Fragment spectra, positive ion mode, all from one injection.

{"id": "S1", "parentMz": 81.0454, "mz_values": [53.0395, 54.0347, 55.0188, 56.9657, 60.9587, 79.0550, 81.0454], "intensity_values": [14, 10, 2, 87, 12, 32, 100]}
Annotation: Losses from the precursor: HCN to 54.0347. Fragments with one fitting formula: 54.0347 C3H4N+, 53.0395 C4H5+. No formula scored well. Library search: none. tR 0.1 min.

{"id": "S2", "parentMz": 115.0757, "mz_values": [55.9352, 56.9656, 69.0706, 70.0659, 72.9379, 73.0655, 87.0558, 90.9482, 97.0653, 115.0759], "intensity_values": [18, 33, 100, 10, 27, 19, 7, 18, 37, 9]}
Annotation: Losses from the precursor: H2O to 97.0653, C2H2O to 73.0655, CH2O2 to 69.0706. Fragments with one fitting formula: 97.0653 C6H9O+, 87.0558 C3H7N2O+, 73.0655 C4H9O+, 70.0659 C4H8N+, 69.0706 C5H9+. No formula scored well. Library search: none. tR 0.3 min.

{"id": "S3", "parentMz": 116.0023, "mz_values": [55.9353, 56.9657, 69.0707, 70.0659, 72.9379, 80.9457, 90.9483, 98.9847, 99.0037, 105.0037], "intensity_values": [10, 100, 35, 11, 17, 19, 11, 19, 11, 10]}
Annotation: No formula scored well. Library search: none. tR 0.6 min.

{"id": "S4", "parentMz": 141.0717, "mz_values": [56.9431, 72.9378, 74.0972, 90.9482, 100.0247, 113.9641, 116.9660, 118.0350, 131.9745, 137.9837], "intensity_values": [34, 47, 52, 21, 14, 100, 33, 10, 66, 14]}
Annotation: Likely inorganic or metal-containing ion. (p = 0.80). tR 0.6 min.

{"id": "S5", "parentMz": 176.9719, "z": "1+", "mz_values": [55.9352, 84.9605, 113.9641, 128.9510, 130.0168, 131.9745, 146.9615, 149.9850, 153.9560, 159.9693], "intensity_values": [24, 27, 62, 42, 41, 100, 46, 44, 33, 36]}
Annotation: Likely inorganic or metal-containing ion. (p = 0.80). tR 0.6 min.

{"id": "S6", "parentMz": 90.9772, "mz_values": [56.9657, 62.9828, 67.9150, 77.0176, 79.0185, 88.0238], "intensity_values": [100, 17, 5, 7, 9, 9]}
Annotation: Losses from the precursor: CO to 62.9828. No formula scored well. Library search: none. tR 0.7 min.

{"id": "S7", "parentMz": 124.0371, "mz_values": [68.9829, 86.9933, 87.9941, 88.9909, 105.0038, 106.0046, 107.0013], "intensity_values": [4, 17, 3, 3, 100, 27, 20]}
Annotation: Ion formula probably C4H7NNaO2+. This ion alone may not settle the call. Much of the strong signal is not assigned to this ion. tR 0.7 min.

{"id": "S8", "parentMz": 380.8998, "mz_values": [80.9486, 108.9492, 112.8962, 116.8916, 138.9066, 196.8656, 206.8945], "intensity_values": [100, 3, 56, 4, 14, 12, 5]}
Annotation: Likely inorganic or metal-containing ion. (p = 0.65). tR 0.7 min.

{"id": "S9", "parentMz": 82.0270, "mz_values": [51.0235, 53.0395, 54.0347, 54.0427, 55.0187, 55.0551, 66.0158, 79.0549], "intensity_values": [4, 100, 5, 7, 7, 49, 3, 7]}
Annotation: No formula scored well. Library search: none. tR 0.7 min.

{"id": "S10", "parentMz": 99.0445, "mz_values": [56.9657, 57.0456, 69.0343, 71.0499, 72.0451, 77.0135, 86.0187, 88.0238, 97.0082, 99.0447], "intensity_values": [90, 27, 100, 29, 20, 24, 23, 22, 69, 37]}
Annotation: Ion formula probably C5H7O2+. tR 0.8 min.

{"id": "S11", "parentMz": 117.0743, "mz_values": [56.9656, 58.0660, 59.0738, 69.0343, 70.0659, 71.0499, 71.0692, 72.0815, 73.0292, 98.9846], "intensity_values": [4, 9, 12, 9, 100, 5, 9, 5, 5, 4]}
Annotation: No formula scored well. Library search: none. tR 0.9 min.

{"id": "S12", "parentMz": 188.1030, "mz_values": [56.0504, 71.0248, 76.0764, 84.0451, 102.0555, 114.0302, 130.0501, 142.0249, 171.0765, 188.1031], "intensity_values": [11, 27, 100, 40, 62, 35, 21, 34, 25, 10], "ion": ["C3H6N+", "C2H3N2O+", "C3H10NO+", "C4H6NO+", "C4H8NO2+", "C3H4N3O2+", "C5H8NO3+", "", "C7H11N2O3+", "C7H14N3O3+ (precursor)"]}
Annotation: Tentatively Glutamine, NC(=O)CCC(N)C(=O)O (C5H10N2O3, [M+CH3CN+H]+). This ion alone may not settle the call. (p = 0.51). tR 0.9 min.

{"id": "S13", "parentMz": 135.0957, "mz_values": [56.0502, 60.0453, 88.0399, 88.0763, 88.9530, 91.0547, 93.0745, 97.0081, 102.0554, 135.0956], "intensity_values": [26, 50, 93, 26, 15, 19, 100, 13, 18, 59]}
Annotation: No formula scored well. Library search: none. tR 1.0 min.

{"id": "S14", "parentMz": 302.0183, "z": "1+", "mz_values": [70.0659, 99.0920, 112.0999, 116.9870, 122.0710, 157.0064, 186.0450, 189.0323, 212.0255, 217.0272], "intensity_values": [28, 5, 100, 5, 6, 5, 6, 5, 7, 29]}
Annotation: Fragments with one fitting formula: 122.0710 C6H8N3+, 99.0920 C5H11N2+, 70.0659 C4H8N+. Possible markers: 70.0659 (proline immonium). No formula scored well. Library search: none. tR 1.0 min.

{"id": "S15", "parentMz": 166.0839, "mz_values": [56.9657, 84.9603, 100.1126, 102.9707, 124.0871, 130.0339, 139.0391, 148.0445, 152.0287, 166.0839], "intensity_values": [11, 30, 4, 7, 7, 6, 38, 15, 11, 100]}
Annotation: Fragments with one fitting formula: 124.0871 C6H10N3+. No formula scored well. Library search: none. tR 1.1 min.

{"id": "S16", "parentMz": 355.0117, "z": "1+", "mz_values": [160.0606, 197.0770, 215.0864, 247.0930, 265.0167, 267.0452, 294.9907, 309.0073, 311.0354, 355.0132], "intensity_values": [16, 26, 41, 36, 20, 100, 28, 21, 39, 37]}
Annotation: Losses from the precursor: CH2O2 to 309.0073, C2H4O2 to 294.9907. No formula scored well. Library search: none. tR 1.1 min.

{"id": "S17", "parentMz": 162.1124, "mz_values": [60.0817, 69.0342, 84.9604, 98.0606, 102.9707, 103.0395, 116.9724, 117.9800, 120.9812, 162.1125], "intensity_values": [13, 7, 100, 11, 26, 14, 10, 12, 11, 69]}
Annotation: Ion formula C7H16NO3+; adduct and structure open. Much of the strong signal is not assigned to this ion. tR 1.1 min.

{"id": "S18", "parentMz": 181.0530, "z": "1+", "mz_values": [65.0064, 69.0343, 71.0498, 77.0062, 84.9603, 94.0327, 99.0447, 133.0318, 138.1028, 163.0426], "intensity_values": [7, 100, 9, 8, 11, 8, 8, 19, 10, 14], "ion": ["CH5OS+", "C4H5O+", "C4H7O+", "C2H5OS+", "", "", "C5H7O2+", "C5H9O2S+", "", "C6H11O3S+"]}
Annotation: Likely formula C6H12O4S ([M+H]+, ion C6H13O4S+). (p = 0.83). tR 1.1 min.
Candidates for C6H12O4S [M+H]+, with the chance of each: C[S+]([O-])C=CC(O)C(O)CO (in silico): 0.07; 5-(hydroxymethyl)-3-methylsulfanyloxolane-2,4-diol, CSC1C(O)OC(CO)C1O: 0.04; 2-(hydroxymethyl)-4-methylsulfanyloxolane-3,4-diol, CSC1(O)COC(CO)C1O: 0.03; other: 0.86

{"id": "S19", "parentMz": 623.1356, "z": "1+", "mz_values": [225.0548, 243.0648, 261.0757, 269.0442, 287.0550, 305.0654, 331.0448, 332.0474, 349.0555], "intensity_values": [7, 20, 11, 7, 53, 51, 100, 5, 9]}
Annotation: Tentative formulas, best first: C38H23O9+ (score 0.17, explains 92%). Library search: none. tR 1.2 min.

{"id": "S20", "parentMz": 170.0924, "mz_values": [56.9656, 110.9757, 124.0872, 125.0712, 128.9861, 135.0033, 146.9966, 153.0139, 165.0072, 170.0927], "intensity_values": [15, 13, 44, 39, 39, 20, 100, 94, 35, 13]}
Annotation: Likely formula C7H11N3O2 ([M+H]+, ion C7H12N3O2+). Much of the strong signal is not assigned to this ion. tR 1.2 min.

{"id": "S21", "parentMz": 239.1140, "z": "1+", "mz_values": [84.0450, 95.0611, 110.0717, 122.0716, 124.0870, 156.0764, 164.0824, 183.0172, 193.1082, 210.0872], "intensity_values": [16, 15, 100, 21, 30, 29, 33, 7, 9, 36], "ion": ["C4H6NO+", "C5H7N2+", "C5H8N3+", "C6H8N3+", "C6H10N3+", "", "C8H10N3O+", "", "C9H13N4O+", "C9H12N3O3+"]}
Annotation: Tentatively O=C(NC(Cc1cnc[nH]1)C(=O)O)C1CNC1 (C10H14N4O3, [M+H]+). Likely class: Carboxylic acids and derivatives. (p = 0.61). tR 1.2 min.
Candidates for C10H14N4O3 [M+H]+, with the chance of each: O=C(NC(Cc1cnc[nH]1)C(=O)O)C1CNC1: 0.61; other: 0.39

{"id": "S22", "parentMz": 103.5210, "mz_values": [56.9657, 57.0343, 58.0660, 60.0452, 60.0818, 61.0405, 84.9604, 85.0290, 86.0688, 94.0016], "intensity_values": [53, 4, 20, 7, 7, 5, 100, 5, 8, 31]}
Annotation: No formula scored well. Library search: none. tR 1.3 min.

{"id": "S23", "parentMz": 146.1176, "z": "1+", "mz_values": [60.0817, 87.0447, 88.0400, 103.0068, 105.0037, 122.0194, 124.0153, 128.0196, 132.0003, 146.1177], "intensity_values": [40, 76, 8, 8, 6, 7, 6, 6, 6, 100], "ion": ["C3H10N+", "C4H7O2+", "C3H6NO2+", "", "", "", "", "", "", "C7H16NO2+ (precursor)"]}
Annotation: Ion formula C7H16NO2+; adduct and structure open. A better scan would help confirm this. (p = 0.98). tR 1.3 min.

{"id": "S24", "parentMz": 118.0870, "mz_values": [55.0553, 59.0740, 72.0818, 90.9485, 94.0019, 99.0042, 103.0071, 104.0048, 112.0123, 118.0870], "intensity_values": [12, 5, 100, 5, 26, 5, 60, 8, 13, 46], "ion": ["C4H7+", "", "C4H10N+", "", "", "", "", "", "", "C5H12NO2+ (precursor)"]}
Annotation: Ion formula C5H12NO2+; adduct and structure open. Likely class: Carboxylic acids and derivatives. A better scan would help confirm this. (p = 0.97). tR 1.3 min.

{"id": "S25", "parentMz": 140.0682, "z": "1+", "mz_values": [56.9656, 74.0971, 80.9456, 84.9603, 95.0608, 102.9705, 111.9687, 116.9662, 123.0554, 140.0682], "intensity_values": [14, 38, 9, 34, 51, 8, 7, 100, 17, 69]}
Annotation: Ion formula C5H11NNaO2+; adduct and structure open. This ion alone may not settle the call. Much of the strong signal is not assigned to this ion. tR 1.3 min.

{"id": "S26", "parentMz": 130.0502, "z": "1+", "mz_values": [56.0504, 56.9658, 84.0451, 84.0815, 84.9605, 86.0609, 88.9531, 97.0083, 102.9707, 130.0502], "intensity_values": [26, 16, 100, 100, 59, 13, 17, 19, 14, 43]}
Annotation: Ion formula probably C5H8NO3+. tR 1.4 min.

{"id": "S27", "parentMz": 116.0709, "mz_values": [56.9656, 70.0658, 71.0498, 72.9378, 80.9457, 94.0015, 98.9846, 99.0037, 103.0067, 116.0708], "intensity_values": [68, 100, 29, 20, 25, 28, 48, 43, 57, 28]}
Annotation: Likely formula C5H9NO2 ([M+H]+, ion C5H10NO2+). Much of the strong signal is not assigned to this ion. tR 1.4 min.

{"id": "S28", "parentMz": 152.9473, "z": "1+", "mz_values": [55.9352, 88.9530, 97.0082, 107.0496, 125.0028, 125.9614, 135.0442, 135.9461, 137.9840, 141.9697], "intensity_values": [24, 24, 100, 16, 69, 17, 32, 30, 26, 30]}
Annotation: Likely inorganic or metal-containing ion. (p = 0.80). tR 1.5 min.

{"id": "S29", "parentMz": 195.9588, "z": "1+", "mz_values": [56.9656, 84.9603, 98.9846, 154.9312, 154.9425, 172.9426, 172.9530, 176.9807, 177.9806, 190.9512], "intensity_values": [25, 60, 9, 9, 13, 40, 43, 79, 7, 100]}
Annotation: Likely inorganic or metal-containing ion. (p = 0.80). tR 1.5 min.

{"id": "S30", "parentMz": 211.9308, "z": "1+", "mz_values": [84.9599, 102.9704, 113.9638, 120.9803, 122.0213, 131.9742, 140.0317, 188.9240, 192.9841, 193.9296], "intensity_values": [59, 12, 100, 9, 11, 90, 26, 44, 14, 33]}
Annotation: Likely inorganic or metal-containing ion. (p = 0.80). tR 1.5 min.

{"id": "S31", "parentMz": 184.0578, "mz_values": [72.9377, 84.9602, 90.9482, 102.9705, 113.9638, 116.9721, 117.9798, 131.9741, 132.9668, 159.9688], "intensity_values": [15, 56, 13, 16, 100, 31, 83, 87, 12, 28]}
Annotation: Ion formula probably C6H11NNaO4+. This ion alone may not settle the call. Much of the strong signal is not assigned to this ion. tR 1.5 min.

{"id": "S32", "parentMz": 239.1131, "z": "1+", "mz_values": [84.0451, 95.0611, 110.0717, 122.0716, 124.0872, 156.0766, 164.0816, 193.1088, 210.0874, 210.9949], "intensity_values": [8, 8, 100, 27, 37, 35, 32, 20, 25, 9], "ion": ["C4H6NO+", "C5H7N2+", "C5H8N3+", "C6H8N3+", "C6H10N3+", "C6H10N3O2+", "C8H10N3O+", "C9H13N4O+", "C9H12N3O3+", ""]}
Annotation: Tentatively O=C(NC(Cc1cnc[nH]1)C(=O)O)C1CNC1 (C10H14N4O3, [M+H]+). Likely class: Carboxylic acids and derivatives. (p = 0.61). tR 1.6 min.
Candidates for C10H14N4O3 [M+H]+, with the chance of each: O=C(NC(Cc1cnc[nH]1)C(=O)O)C1CNC1: 0.61; other: 0.39

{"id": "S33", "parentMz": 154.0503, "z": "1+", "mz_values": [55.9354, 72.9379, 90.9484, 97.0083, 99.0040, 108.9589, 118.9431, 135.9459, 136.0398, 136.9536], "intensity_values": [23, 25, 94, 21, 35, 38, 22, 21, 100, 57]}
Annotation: Likely formula C7H7NO3 ([M+H]+, ion C7H8NO3+). Much of the strong signal is not assigned to this ion. tR 1.6 min.

{"id": "S34", "parentMz": 204.0981, "z": "1+", "mz_values": [70.0660, 113.0715, 113.9643, 114.0555, 115.0871, 131.9742, 141.0659, 159.0769, 169.0612, 187.0719], "intensity_values": [39, 26, 13, 100, 17, 12, 6, 19, 7, 7], "ion": ["C4H8N+", "C5H9N2O+", "", "C5H8NO2+", "C5H11N2O+", "", "C6H9N2O2+", "C6H11N2O3+", "C7H9N2O3+", "C7H11N2O4+"]}
Annotation: Tentatively 5-(carbamoylamino)-2-formamidopentanoic acid, NC(=O)NCCCC(NC=O)C(=O)O (C7H13N3O4, [M+H]+). Likely class: Carboxylic acids and derivatives. (p = 0.67). tR 1.7 min.
Candidates for C7H13N3O4 [M+H]+, with the chance of each: 5-(carbamoylamino)-2-formamidopentanoic acid, NC(=O)NCCCC(NC=O)C(=O)O: 0.67; other: 0.33

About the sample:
Organism or sample type: Equus caballus
Study design: Plasma from Arabian horses with equine metabolic syndrome (obesity, hyperinsulinemia) and matched controls was profiled by untargeted LC-MS to find metabolic markers. Groups are control, EMS and EMS treated.
Method: dd-MS2 acquisition
Material: blood plasma
Health: equine metabolic syndrome
Title: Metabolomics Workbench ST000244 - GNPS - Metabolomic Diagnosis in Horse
Keywords: Metabolomics Workbench, ST000244, comparison
Accession: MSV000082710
